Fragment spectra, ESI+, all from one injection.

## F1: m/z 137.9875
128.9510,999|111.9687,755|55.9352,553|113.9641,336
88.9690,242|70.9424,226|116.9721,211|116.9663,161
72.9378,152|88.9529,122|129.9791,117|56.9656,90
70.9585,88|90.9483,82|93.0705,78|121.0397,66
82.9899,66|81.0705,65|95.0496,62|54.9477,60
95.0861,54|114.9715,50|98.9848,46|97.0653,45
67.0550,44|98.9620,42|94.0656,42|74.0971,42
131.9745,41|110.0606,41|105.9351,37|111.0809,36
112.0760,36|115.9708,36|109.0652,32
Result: Likely inorganic or metal-containing ion. Estimated probability 0.80. Observed at 40 s.

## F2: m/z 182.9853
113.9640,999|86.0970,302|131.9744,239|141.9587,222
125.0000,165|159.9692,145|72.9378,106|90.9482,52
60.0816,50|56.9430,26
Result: Likely inorganic or metal-containing ion. Estimated probability 0.80. Observed at 39 s.

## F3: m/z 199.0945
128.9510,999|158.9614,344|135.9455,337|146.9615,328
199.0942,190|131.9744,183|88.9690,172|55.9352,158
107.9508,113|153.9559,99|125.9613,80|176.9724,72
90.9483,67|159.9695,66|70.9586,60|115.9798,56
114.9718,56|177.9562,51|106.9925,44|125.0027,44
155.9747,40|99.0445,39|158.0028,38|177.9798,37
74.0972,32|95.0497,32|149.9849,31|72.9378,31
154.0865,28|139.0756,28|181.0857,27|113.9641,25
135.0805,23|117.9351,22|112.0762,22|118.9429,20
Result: Best ion formula, uncertain: C8H16NaO4+. Another ion of the same compound would help confirm this. Much of the strong signal is not assigned to this ion. Observed at 42 s.

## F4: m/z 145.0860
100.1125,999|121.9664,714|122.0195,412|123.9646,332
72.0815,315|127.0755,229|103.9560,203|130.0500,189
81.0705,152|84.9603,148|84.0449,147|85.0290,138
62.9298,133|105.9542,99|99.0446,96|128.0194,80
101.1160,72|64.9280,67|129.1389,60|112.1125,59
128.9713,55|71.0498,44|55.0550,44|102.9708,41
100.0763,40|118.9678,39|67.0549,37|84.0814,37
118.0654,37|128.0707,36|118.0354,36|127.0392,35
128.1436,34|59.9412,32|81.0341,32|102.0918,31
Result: Ion C7H13O3+, likely [M+H]+ of C7H12O3; structure open. Much of the strong signal is not assigned to this ion. Observed at 40 s.

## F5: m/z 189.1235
86.0970,999 "C5H12N+"|132.1021,699 "C6H14NO2+ (C2H3NO lost)"|143.1180,425 "C7H15N2O+ (CH2O2 lost)"|130.0500,289 "C5H8NO3+ (C3H9N lost)"
84.0450,111 "C4H6NO+"|148.9770,72|87.1004,69|133.1054,64
166.9877,60|105.9632,59|102.0554,58 "C4H8NO2+ (C4H9NO lost)"|148.0602,51
189.1235,41 "C8H17N2O3+ precursor"|121.9664,30|166.9432,25|167.9775,21
Result: Ion C8H17N2O3+, likely [M+H]+ of C8H16N2O3; structure open. Class: Carboxylic acids and derivatives. Estimated probability 1.00. Observed at 40 s.
Candidates for C8H16N2O3 [M+H]+, with the chance of each: 30% Gly-Leu, CC(C)CC(NC(=O)CN)C(=O)O; 7% Gly-Ile, CCC(C)C(NC(=O)CN)C(=O)O; 63% not listed

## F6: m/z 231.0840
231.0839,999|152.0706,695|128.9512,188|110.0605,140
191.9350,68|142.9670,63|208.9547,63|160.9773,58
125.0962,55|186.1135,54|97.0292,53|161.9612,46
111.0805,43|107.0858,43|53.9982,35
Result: The ion is C8H16NaO6+. Another ion of the same compound would help confirm this. Much of the strong signal is not assigned to this ion. Observed at 37 s.

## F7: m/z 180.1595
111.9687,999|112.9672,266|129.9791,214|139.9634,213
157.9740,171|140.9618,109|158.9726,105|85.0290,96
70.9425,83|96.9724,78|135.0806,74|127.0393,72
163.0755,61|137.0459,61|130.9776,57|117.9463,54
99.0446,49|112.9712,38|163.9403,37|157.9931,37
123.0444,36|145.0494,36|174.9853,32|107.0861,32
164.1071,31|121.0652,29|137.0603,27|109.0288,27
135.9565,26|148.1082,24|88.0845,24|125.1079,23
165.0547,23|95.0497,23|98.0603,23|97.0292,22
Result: Likely inorganic or metal-containing ion. This scan alone may not settle the call. Estimated probability 0.78. Observed at 40 s.

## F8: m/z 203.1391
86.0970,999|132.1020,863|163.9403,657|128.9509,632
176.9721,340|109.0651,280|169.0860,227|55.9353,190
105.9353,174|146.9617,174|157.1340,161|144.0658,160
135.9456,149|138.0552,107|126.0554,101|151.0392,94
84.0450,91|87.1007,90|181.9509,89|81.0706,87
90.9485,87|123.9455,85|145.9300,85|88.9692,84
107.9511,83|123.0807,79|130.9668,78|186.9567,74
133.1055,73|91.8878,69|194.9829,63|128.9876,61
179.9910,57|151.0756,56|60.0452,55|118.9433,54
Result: Ion C9H19N2O3+, likely [M+H]+ of C9H18N2O3; structure open. Observed at 39 s.

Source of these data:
Organism or sample type: Homo sapiens
MS platform: Q Exactive
Study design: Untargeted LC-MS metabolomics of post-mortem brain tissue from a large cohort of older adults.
Material: brain tissue
Dataset: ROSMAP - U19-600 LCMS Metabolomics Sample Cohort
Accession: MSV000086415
